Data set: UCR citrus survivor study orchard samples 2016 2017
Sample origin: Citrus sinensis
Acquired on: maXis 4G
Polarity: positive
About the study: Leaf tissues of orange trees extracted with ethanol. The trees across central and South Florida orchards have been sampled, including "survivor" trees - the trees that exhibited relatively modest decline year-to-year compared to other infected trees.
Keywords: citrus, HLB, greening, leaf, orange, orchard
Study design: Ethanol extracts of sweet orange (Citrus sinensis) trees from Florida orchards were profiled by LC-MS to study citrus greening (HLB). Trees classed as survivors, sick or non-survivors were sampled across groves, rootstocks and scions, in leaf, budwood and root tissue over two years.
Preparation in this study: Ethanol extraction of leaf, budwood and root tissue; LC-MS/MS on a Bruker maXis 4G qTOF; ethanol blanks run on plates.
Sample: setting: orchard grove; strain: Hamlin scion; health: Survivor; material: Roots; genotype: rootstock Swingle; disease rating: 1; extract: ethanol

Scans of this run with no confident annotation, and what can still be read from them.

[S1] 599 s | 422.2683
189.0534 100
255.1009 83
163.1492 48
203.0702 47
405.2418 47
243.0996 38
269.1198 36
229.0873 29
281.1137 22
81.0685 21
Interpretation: Mass differences fit NH3 to 405.2418. Formula: undetermined. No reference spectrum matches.

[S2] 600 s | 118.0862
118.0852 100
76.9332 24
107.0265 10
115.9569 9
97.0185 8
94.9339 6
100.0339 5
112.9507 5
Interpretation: Tentative composition C5H12NO2+.

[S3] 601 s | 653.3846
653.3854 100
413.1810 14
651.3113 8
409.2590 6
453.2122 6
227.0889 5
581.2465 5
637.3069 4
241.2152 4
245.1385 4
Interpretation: Tentative composition C33H58NaO11+. This scan alone may not settle the call.

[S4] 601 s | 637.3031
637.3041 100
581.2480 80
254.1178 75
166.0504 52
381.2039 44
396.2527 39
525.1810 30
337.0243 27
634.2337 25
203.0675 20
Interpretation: Tentative composition C23H46N6NaO13+. This scan alone may not settle the call.
Candidates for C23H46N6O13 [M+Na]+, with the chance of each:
- Neomycin, NCC1OC(OC2C(CO)OC(OC3C(O)C(N)CC(N)C3OC3OC(CN)C(O)C(O)C3N)C2O)C(N)C(O)C1O, p=0.18
- other, p=0.82
Fragment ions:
- m/z 166.0504 C8H8NO3+
- m/z 254.1178 C16H16NO2+
- m/z 637.3041 C23H46N6NaO13+ precursor

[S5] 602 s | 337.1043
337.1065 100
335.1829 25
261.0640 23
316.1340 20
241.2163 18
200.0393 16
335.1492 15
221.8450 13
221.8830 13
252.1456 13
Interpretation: Tentative composition C18H18NaO5+. This scan alone may not settle the call. Much of the strong signal is not assigned to this ion.

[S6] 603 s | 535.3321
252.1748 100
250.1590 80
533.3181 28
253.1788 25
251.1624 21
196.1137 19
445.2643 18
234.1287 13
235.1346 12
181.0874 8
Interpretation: Tentative composition C36H43N2O2+. This ion alone may not settle the call.
Fragment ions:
- m/z 234.1287 C17H16N+
- m/z 235.1346 C17H17N+•
- m/z 250.1590 C18H20N+
- m/z 252.1748 C18H22N+
- m/z 445.2643 C32H33N2+ (C4H10O2 lost)

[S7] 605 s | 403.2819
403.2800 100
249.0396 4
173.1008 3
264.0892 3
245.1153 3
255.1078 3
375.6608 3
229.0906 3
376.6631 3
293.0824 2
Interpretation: Ion formula C23H40NaO4+; adduct and structure open. This ion alone may not settle the call.

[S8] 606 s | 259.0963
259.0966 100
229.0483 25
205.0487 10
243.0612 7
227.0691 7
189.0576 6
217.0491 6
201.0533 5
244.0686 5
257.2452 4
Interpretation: Ion formula C15H15O4+; adduct and structure open. This scan alone may not settle the call.
